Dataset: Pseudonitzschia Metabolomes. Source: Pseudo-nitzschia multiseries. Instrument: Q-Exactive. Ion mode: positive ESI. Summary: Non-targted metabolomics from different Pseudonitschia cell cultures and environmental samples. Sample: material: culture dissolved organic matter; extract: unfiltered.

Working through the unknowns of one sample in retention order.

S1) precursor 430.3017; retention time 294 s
strong (>30%): 89.0598 [C4H9O2+] 117.0912 [C6H13O2+] 133.0861 [C6H13O3+] 239.1492 [C10H23O6+]
medium (5-30%): 103.0754 [C5H11O2+] 147.1018 [C7H15O3+] 175.1334 [C9H19O3+] 177.1123 [C8H17O4+] 191.1280 [C9H19O4+] 297.1896 355.2309 413.2741 [C19H41O9+ (loss of NH3)]
weak (<5%): 87.0444 101.0599 [C5H9O2+] 195.1223
ID: Ion C19H44NO9+, likely [M+NH4]+ of C19H40O9; structure open. Likely class: Organooxygen compounds. Estimated probability 0.76.

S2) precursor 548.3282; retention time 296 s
strong (>30%): 89.0599 [C4H9O2+] 117.0548 [C5H9O3+] 133.0861 [C6H13O3+]
medium (5-30%): 87.0442 [C4H7O2+] 161.0812 [C7H13O4+] 177.1124 [C8H17O4+]
weak (<5%): 531.2996
ID: [M+NH4]+ of C23H46O13, probably COC(=O)COCCOCCOCCOCCOCCOCCOCCOCCOCCOCCO. Likely class: Carboxylic acids and derivatives. Estimated probability 0.73.
Candidates for C23H46O13 [M+NH4]+, with the chance of each: 73% COC(=O)COCCOCCOCCOCCOCCOCCOCCOCCOCCOCCO; 4% O=C(O)CCOCCOCCOCCOCCOCCOCCOCCOCCOCCOCCO; 23% none of these

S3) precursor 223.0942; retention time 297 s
strong (>30%): 163.1120 167.0707 [C9H11O3+ (loss of CH5NaO)] 205.1217 223.0941 [C10H16NaO4+ precursor]
medium (5-30%): 79.0544 [C6H7+] 107.0858 [C8H11+] 119.0855 [C9H11+] 121.0646 [C8H9O+] 121.1015 [C9H13+] 123.0807 [C8H11O+] 125.0600 [C7H9O2+ (loss of C3H7NaO2)] 131.0853 [C10H11+ (loss of H5NaO4)] 135.0807 [C9H11O+ (loss of CH5NaO3)] 145.1016 149.0964 [C10H13O+ (loss of H3NaO3)] 159.1169 163.0757 [C10H11O2+ (loss of H5NaO2)] 165.0915 [C10H13O2+ (loss of H3NaO2)] 176.9809 177.0912 199.9970 205.0833 [C10H14NaO3+ (loss of H2O)]
ID: Ion C10H16NaO4+, likely [M+Na]+ of C10H16O4; structure open. Estimated probability 0.75.

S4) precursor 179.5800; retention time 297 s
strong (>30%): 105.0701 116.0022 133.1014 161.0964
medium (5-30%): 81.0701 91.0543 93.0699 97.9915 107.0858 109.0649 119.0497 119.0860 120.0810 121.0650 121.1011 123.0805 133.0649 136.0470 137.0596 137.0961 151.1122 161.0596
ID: No annotation.

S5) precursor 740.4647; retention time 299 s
strong (>30%): 89.0599 [C4H9O2+] 133.0861 [C6H13O3+]
medium (5-30%): 87.0441 [C4H7O2+] 177.1126 [C8H17O4+] 184.0744
weak (<5%): 131.0708 175.0965
ID: [M+NH4]+ of C32H66O17, probably HO-PEG16-OH, OCCOCCOCCOCCOCCOCCOCCOCCOCCOCCOCCOCCOCCOCCOCCOCCO. Likely class: Organooxygen compounds. Estimated probability 0.83.
Candidates for C32H66O17 [M+NH4]+, with the chance of each: 83% HO-PEG16-OH, OCCOCCOCCOCCOCCOCCOCCOCCOCCOCCOCCOCCOCCOCCOCCOCCO; 17% none of these

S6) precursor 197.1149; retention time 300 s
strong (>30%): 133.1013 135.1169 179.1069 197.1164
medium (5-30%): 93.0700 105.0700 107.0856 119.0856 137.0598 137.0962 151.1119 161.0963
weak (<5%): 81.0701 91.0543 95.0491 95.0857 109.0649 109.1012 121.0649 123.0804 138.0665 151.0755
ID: Composition C9H18NaO3+; not identified further. This ion alone may not settle the call.

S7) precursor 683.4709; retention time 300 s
strong (>30%): 182.0815 [C9H12NO3+] 210.1492 [C12H20NO2+] 683.4713 [C34H63N6O8+ precursor]
medium (5-30%): 100.1122 [C6H14N+] 111.0442 [C6H7O2+] 128.0708 [C6H10NO2+] 182.1542 [C11H20NO+] 209.1652 [C12H21N2O+] 214.1077 [C10H16NO4+] 227.1759 [C12H23N2O2+] 228.1596 [C12H22NO3+] 313.2124 [C16H29N2O4+] 330.2386 [C16H32N3O4+] 336.2281 [C18H30N3O3+] 337.2125 [C18H29N2O4+] 354.2393 [C18H32N3O4+] 440.2770 [C22H38N3O6+] 470.3707 [C24H48N5O4+] 556.4064 [C28H54N5O6+] 580.4078 [C30H54N5O6+] 665.4595 [C34H61N6O7+ (loss of H2O)] 666.4446 [C34H60N5O8+ (loss of NH3)]
ID: Ion C34H63N6O8+, likely [M+H]+ of C34H62N6O8; structure open. A better scan would help confirm this. Estimated probability 0.70.

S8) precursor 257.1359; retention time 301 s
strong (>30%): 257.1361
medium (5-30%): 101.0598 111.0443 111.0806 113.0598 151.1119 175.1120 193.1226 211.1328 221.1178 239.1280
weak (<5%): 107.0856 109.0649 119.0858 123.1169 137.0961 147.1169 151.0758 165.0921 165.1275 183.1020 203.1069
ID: Fragments with one fitting formula: 147.1169 C11H15+, 119.0858 C9H11+, 107.0856 C8H11+, 101.0598 C5H9O2+.

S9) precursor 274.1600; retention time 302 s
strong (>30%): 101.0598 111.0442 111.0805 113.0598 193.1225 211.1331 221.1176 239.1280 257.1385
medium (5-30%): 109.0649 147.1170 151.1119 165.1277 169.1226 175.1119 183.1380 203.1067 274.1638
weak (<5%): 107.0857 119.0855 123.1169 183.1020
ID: Fragments with one fitting formula: 169.1226 C10H17O2+, 165.1277 C11H17O+, 151.1119 C10H15O+, 113.0598 C6H9O2+, 111.0805 C7H11O+, 111.0442 C6H7O2+, 109.0649 C7H9O+, 101.0598 C5H9O2+.

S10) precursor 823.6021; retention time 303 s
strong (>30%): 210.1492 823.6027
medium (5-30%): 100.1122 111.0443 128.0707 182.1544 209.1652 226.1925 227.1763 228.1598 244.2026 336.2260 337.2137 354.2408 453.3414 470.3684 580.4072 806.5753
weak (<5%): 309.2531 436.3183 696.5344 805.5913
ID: Losses from the precursor: NH3 to 806.5753. Fragments with one fitting formula: 128.0707 C6H10NO2+, 111.0443 C6H7O2+, 100.1122 C6H14N+.

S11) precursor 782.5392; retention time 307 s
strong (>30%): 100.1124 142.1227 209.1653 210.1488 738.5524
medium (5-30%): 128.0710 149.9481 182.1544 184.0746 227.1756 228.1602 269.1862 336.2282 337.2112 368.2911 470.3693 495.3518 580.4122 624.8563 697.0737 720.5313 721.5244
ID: Fragments with one fitting formula: 142.1227 C8H16NO+, 128.0710 C6H10NO2+, 100.1124 C6H14N+.

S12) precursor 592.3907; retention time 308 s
strong (>30%): 89.0599 [C4H9O2+] 133.0861 [C6H13O3+]
medium (5-30%): 87.0442 [C4H7O2+] 177.1124 [C8H17O4+] 459.2808 [C20H43O11+]
weak (<5%): 103.0756 [C5H11O2+] 107.0704 117.0546 117.0909 131.0702 175.0970 184.0732 221.1387 283.1750 447.3476 592.3823
ID: [M+NH4]+ of C26H54O13; a weak lead is OCCOCCOCCOCCOCCOCCCCOCCOCCOCCOCCOCCOCCO or something close to it. Likely class: Organooxygen compounds. Estimated probability 0.50.
Candidates for C26H54O13 [M+NH4]+, with the chance of each: 30% CCOCCOCCOCCOCCOCCOCCOCCOCCOCCOCCOCCOCCO; 5% OCCOCCOCCOCCOCCOCCCCOCCOCCOCCOCCOCCOCCO; 65% none of these

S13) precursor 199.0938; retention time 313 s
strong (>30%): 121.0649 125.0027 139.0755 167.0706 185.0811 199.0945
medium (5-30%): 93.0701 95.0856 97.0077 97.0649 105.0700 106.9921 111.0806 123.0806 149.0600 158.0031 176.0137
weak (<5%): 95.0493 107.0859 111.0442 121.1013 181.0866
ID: Ion formula probably C8H16NaO4+. This ion alone may not settle the call.

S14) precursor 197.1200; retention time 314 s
strong (>30%): 107.0857 [C8H11+ (loss of C3H6O3)] 133.1013 [C10H13+ (loss of CH2O2 + H2O)] 135.1169 [C10H15+ (loss of CH2O3)] 179.1069 [C11H15O2+ (loss of H2O)] 197.1167 [C11H17O3+ precursor]
medium (5-30%): 81.0701 [C6H9+] 93.0700 [C7H9+] 95.0493 [C6H7O+] 95.0856 [C7H11+] 105.0701 [C8H9+ (loss of C3H8O3)] 109.0650 [C7H9O+ (loss of C4H8O2)] 109.1013 [C8H13+ (loss of C3H4O3)] 119.0857 [C9H11+ (loss of C2H6O3)] 123.0805 [C8H11O+ (loss of C3H6O2)] 137.0600 [C8H9O2+ (loss of C3H8O)] 137.0962 [C9H13O+ (loss of C2H4O2)] 138.0664 141.0548 [C7H9O3+ (loss of C4H8)] 151.0755 [C9H11O2+ (loss of C2H6O)] 151.1119 [C10H15O+ (loss of CH2O2)] 161.0963 [C11H13O+ (loss of 2 H2O)]
weak (<5%): 155.1070 [C9H15O2+ (loss of C2H2O)]
ID: Ion C11H17O3+, likely [M+H]+ of C11H16O3; structure open. Estimated probability 0.85.
Candidates for C11H16O3 [M+H]+, with the chance of each: 29% Loliolide, CC1(C)CC(O)CC2(C)OC(=O)C=C12; 71% none of these

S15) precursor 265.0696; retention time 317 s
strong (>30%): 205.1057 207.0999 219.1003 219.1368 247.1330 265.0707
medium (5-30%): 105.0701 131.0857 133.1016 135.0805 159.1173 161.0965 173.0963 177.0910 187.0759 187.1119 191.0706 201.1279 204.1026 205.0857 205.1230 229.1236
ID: Composition C12H10N4NaO2+; not identified further. This ion alone may not settle the call.

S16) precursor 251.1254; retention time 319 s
strong (>30%): 251.1257 [C12H20NaO4+ precursor]
medium (5-30%): 121.0648 [C8H9O+] 145.1015 [C11H13+] 163.1098 [C9H16NaO+ (loss of C3H4O3)] 173.0961 [C12H13O+ (loss of H7NaO3)] 187.1122 189.1257 [C11H18NaO+ (loss of CH2O3)] 205.1208 [C11H18NaO2+ (loss of CH2O2)] 233.1163
weak (<5%): 105.0699 [C8H9+] 111.0054 [C3H4NaO3+] 119.0858 [C9H11+] 137.0598 [C8H9O2+] 147.0812 [C10H11O+] 149.0963 [C10H13O+] 159.0804 [C11H11O+ (loss of CH9NaO3)] 159.1171 [C12H15+ (loss of H5NaO4)] 175.0756 177.0911 [C11H13O2+ (loss of CH7NaO2)] 191.0701 191.1062 [C12H15O2+ (loss of H5NaO2)] 215.1074
ID: Ion C12H20NaO4+, likely [M+Na]+ of C12H20O4; structure open. Estimated probability 0.78.

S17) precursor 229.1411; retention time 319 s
strong (>30%): 81.0701 [C6H9+] 95.0857 [C7H11+] 107.0856 [C8H11+] 109.0649 [C7H9O+] 123.0805 [C8H11O+] 123.1169 [C9H15+] 135.0806 165.1277 175.1119 193.1226 229.1424 [C10H22NaO4+ precursor]
medium (5-30%): 79.0545 [C6H7+] 85.0649 [C5H9O+] 109.1014 [C8H13+] 125.0964 [C8H13O+] 137.0601 143.1068 [C8H15O2+ (loss of C2H7NaO2)] 147.1173 151.0757 169.0864 183.1378 211.1332
ID: Composition C10H22NaO4+; not identified further. Likely class: Organooxygen compounds. This ion alone may not settle the call. Estimated probability 0.97.

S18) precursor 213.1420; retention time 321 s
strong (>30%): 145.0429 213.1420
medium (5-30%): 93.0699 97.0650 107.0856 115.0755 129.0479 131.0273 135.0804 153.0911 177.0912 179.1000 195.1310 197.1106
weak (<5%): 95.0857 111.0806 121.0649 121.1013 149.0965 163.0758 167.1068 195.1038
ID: Losses from the precursor: H2O to 195.1310. Fragments with one fitting formula: 121.1013 C9H13+, 107.0856 C8H11+, 95.0857 C7H11+, 93.0699 C7H9+.

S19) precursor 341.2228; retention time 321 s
strong (>30%): 86.0966 [C5H12N+] 91.0543 [C7H7+] 100.1121 [C6H14N+] 182.1541 [C11H20NO+] 210.1493 [C12H20NO2+] 233.1651 [C14H21N2O+] 277.2292 341.2238 [C21H29N2O2+ precursor]
medium (5-30%): 83.0857 [C6H11+] 84.0809 [C5H10N+] 101.1154 110.0601 [C6H8NO+] 111.0442 [C6H7O2+] 128.0707 [C6H10NO2+] 164.1455 183.1577 209.1651 [C12H21N2O+] 210.1685 211.1526 213.1781 227.1755 [C12H23N2O2+] 228.1788
ID: Ion C21H29N2O2+, likely [M+H]+ of C21H28N2O2; structure open. A better scan would help confirm this. Estimated probability 0.79.

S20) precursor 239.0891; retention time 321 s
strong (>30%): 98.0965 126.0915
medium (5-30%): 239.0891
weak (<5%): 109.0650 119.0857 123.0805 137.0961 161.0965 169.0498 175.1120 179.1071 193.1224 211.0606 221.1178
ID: Composition C10H16NaO5+; not identified further. This ion alone may not settle the call. Much of the strong signal is not assigned to this ion.

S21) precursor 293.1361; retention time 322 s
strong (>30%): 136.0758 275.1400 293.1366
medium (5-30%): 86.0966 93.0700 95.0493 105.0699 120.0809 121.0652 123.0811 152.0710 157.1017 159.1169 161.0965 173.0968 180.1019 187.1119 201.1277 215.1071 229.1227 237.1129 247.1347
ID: Fragments with one fitting formula: 157.1017 C12H13+, 136.0758 C8H10NO+, 123.0811 C8H11O+, 121.0652 C8H9O+, 120.0809 C8H10N+, 105.0699 C8H9+, 95.0493 C6H7O+, 93.0700 C7H9+, 86.0966 C5H12N+.

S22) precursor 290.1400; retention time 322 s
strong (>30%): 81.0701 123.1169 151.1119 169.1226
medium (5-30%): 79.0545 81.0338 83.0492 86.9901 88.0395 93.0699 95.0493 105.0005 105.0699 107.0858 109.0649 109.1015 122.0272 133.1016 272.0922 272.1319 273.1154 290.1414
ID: Fragments with one fitting formula: 169.1226 C10H17O2+, 151.1119 C10H15O+, 133.1016 C10H13+, 123.1169 C9H15+, 109.1015 C8H13+, 109.0649 C7H9O+, 107.0858 C8H11+, 105.0699 C8H9+, 95.0493 C6H7O+, 93.0699 C7H9+, 88.0395 C3H6NO2+, 83.0492 C5H7O+, 81.0701 C6H9+, 81.0338 C5H5O+, 79.0545 C6H7+. Tentative formulas, best first: C11H25NNaO4S+ 0.39.
